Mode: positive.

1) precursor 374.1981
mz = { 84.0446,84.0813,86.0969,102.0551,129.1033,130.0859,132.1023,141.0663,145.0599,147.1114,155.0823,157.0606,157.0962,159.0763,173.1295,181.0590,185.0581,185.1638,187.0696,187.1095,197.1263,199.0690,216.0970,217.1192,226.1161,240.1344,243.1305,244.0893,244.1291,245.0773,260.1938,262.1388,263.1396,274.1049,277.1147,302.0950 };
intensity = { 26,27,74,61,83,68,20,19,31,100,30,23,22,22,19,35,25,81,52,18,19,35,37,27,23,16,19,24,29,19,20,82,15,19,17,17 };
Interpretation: By mass alone: 147.1114 C6H15N2O2+, 145.0599 C5H9N2O3+, 132.1023 C6H14NO2+, 102.0551 C4H8NO2+, 86.0969 C5H12N+, 84.0813 C5H10N+, 84.0446 C4H6NO+. Retention 2.2 min.

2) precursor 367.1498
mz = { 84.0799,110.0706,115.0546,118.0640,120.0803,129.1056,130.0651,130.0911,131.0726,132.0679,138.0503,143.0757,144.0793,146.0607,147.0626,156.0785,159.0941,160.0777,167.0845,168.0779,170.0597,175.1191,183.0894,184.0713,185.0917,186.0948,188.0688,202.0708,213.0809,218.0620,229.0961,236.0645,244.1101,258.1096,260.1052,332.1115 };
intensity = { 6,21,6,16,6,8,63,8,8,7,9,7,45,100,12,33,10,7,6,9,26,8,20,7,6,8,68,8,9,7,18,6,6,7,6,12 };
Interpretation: Likely 1-beta-D-Glucopyranosyl-L-tryptophan, NC(Cc1cn(C2OC(CO)C(O)C(O)C2O)c2ccccc12)C(=O)O or a close isomer (C17H22N2O7, [M+H]+). Likely class: Nucleoside and nucleotide analogues. Retention 2.3 min.
Assigned peaks: 332.1115 C17H18NO6+ (H2O + NH3 lost); 229.0961 C13H13N2O2+; 202.0708 C8H12NO5+; 188.0688 C11H10NO2+; 183.0894 C9H13NO3+•; 170.0597 C11H8NO+; 167.0845 C13H11+; 146.0607 C9H8NO+; 144.0793 C10H10N+; 130.0651 C9H8N+; 118.0640 C8H8N+; 115.0546 C9H7+; 84.0799 C5H10N+
Ranked candidates for C17H22N2O7 [M+H]+: 1-beta-D-Glucopyranosyl-L-tryptophan, NC(Cc1cn(C2OC(CO)C(O)C(O)C2O)c2ccccc12)C(=O)O (0.33); Tryptophan 2-C-mannoside, NC(Cc1c(C2OC(CO)C(O)C(O)C2O)[nH]c2ccccc12)C(=O)O (0.25); NC(Cc1c[nH]c2ccccc12)C(=O)OC1C(O)OC(CO)C(O)C1O (0.05); O=C(O)C(Cc1c[nH]c2ccccc12)NC1OC(CO)C(O)C(O)C1O (0.03); not listed (0.34)

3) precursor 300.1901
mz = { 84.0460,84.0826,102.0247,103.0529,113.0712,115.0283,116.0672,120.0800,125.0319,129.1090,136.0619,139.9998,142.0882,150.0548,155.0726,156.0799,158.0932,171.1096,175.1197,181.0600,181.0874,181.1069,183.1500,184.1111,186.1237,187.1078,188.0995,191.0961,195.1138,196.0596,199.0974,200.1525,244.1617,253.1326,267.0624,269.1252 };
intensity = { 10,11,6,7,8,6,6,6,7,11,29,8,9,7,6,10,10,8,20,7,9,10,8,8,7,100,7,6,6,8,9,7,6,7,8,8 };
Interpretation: Tentative formulas, best first: C14H26N3O4+ (57% of fragment height). By mass alone: 113.0712 C5H9N2O+. Retention 2.3 min.

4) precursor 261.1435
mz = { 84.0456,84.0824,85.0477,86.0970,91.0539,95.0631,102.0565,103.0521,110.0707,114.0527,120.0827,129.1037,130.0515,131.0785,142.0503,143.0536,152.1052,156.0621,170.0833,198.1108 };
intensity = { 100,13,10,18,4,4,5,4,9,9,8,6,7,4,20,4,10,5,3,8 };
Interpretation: Tentative composition C11H21N2O5+. Retention 2.4 min.

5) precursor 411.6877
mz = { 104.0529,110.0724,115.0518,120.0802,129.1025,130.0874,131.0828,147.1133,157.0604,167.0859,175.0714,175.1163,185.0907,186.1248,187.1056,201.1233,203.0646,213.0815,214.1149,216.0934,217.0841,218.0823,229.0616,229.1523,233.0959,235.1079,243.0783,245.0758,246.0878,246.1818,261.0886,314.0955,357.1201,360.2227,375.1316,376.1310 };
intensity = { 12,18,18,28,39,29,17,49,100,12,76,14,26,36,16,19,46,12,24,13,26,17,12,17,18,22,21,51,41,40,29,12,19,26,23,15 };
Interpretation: Unknown. Retention 2.6 min.

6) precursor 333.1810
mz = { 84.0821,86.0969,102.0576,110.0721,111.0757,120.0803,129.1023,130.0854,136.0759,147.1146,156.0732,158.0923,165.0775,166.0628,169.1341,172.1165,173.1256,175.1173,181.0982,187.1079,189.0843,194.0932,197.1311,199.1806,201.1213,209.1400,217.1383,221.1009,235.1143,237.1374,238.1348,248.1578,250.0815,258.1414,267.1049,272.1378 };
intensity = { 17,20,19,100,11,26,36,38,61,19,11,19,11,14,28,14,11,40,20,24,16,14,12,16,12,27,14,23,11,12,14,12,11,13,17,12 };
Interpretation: By mass alone: 169.1341 C9H17N2O+, 86.0969 C5H12N+. Retention 2.6 min.

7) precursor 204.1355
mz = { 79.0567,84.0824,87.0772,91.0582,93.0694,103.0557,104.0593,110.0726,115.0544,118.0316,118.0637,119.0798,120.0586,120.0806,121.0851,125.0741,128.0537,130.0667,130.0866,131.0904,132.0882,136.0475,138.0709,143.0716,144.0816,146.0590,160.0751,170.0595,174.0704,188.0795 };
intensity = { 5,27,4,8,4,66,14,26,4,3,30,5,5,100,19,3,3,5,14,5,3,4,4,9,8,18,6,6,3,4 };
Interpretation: Tentative composition C8H18N3O3+. This spectrum alone may not be enough to confirm it. Retention 2.7 min.

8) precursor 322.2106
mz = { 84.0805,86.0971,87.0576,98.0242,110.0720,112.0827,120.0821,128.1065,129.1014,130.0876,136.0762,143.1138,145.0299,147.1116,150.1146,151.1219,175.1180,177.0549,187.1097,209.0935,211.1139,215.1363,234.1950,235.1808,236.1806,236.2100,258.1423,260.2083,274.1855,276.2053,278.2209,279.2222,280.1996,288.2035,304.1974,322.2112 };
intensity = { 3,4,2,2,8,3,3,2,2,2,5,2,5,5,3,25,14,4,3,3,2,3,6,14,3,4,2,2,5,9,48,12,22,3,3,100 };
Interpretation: Tentative composition C17H28N3O3+. This scan alone may not settle the call. Retention 2.8 min.
Assigned peaks: 322.2112 C17H28N3O3+ precursor; 280.1996 C15H26N3O2+ (C2H2O lost); 278.2209 C16H28N3O+ (CO2 lost); 276.2053 C16H26N3O+ (CH2O2 lost); 236.2100 C14H26N3+ (C3H2O3 lost); 235.1808 C14H23N2O+ (C3H5NO2 lost); 234.1950 C14H24N3+ (C3H4O3 lost); 177.0549 C10H9O3+; 151.1219 C9H15N2+; 147.1116 C6H15N2O2+; 136.0762 C8H10NO+; 129.1014 C6H13N2O+; 128.1065 C7H14NO+; 110.0720 C5H8N3+; 98.0242 C4H4NO2+; 86.0971 C5H12N+; 84.0805 C5H10N+

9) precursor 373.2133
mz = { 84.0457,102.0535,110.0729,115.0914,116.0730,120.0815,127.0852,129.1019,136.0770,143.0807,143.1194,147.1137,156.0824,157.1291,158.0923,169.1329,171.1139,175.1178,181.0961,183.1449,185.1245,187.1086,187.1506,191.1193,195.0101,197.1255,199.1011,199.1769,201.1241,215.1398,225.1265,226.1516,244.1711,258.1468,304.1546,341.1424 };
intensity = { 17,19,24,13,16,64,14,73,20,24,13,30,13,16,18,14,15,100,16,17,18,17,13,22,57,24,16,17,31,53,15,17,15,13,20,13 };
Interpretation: Losses from the precursor: C5H7NO3 to 244.1711. By mass alone: 143.0807 C6H11N2O2+, 102.0535 C4H8NO2+. Retention 2.9 min.

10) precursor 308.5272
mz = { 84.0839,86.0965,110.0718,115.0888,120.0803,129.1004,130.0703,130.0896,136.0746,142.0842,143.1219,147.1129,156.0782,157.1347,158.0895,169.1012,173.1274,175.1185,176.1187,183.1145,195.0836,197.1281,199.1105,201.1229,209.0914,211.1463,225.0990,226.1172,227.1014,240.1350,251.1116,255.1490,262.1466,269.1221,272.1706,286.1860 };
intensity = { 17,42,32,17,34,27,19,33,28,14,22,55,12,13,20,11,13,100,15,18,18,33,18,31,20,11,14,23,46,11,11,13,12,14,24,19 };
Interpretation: By mass alone: 86.0965 C5H12N+. Retention 2.9 min.

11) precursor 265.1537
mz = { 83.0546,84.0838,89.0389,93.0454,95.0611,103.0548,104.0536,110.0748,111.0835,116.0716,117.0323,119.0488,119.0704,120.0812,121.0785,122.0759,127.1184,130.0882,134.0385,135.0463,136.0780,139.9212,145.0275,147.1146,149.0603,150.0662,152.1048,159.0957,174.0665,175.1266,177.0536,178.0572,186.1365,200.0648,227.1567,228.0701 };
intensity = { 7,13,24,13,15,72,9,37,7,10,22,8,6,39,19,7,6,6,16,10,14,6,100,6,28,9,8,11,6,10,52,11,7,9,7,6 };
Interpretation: Likely formula C14H20N2O3 ([M+H]+, ion C14H21N2O3+). Retention 2.9 min.
Assigned peaks: 177.0536 C10H9O3+ (C4H12N2 lost); 149.0603 C9H9O2+; 145.0275 C9H5O2+; 119.0704 C5H11O3+; 119.0488 C8H7O+; 117.0323 C8H5O+; 116.0716 C5H10NO2+; 103.0548 C8H7+; 95.0611 C5H7N2+; 93.0454 C5H5N2+; 89.0389 C7H5+
Ranked candidates for C14H20N2O3 [M+H]+: Feruloylputrescine, COc1cc(C=CC(=O)NCCCCN)ccc1O (0.37); COc1ccc(C=CC(=O)NCCCCN)cc1O (0.20); not listed (0.43)

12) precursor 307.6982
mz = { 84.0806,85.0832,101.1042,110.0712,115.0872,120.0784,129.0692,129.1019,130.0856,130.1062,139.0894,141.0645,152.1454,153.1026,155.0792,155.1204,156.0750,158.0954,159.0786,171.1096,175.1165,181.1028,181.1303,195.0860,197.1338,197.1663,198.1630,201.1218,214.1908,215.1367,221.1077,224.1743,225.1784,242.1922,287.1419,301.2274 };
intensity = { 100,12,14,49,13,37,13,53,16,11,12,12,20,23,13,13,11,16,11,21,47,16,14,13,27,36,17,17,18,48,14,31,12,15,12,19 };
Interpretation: By mass alone: 84.0806 C5H10N+. Retention 3.0 min.

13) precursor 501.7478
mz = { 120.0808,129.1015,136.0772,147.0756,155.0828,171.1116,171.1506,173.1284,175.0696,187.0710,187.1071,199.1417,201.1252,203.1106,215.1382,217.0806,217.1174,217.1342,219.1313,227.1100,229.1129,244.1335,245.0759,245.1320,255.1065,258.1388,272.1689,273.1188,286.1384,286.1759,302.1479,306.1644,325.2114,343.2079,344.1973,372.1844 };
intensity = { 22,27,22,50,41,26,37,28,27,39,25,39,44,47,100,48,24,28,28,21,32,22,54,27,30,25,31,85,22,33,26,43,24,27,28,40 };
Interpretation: By mass alone: 147.0756 C5H11N2O3+. Retention 3.0 min.

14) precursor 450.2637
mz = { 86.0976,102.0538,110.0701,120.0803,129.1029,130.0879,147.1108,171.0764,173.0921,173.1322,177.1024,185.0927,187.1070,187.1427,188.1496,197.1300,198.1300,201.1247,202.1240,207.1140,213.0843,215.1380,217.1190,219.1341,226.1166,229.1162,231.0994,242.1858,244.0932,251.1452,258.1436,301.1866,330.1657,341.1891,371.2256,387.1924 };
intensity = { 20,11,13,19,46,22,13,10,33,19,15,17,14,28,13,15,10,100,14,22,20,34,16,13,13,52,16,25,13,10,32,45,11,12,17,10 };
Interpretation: Tentative composition C28H36NO4+. This spectrum alone may not be enough to confirm it. Some main peaks are unassigned, so the spectrum may be mixed. Retention 3.1 min.

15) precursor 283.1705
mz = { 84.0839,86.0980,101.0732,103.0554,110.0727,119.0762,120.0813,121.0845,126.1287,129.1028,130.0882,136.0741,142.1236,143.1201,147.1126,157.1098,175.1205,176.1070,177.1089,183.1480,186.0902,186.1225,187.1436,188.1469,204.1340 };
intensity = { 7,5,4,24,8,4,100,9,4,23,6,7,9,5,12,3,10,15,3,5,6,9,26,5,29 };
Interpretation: No confident match or formula. Retention 3.1 min.

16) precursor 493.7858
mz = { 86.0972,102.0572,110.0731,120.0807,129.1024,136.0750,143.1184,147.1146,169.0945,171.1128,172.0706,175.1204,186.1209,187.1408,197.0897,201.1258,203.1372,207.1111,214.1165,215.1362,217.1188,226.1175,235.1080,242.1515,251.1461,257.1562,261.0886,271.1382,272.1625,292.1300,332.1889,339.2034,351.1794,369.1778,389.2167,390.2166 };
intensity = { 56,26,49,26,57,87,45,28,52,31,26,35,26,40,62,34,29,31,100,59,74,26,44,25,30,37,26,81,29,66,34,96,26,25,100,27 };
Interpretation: By mass alone: 143.1184 C7H15N2O+, 86.0972 C5H12N+. Retention 3.2 min.

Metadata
Species: Mus musculus
MS platform: maXis
Material: ileum
Method: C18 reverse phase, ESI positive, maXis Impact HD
Health: healthy
Background: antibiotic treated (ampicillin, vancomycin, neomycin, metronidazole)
Treatment: gavage of Glycocholic acid
Extract: methanol-water (7:3)
Dataset: Antibiotic Mice All Tissue
Tags: Antibiotics, Bile Acids, Mice tissue
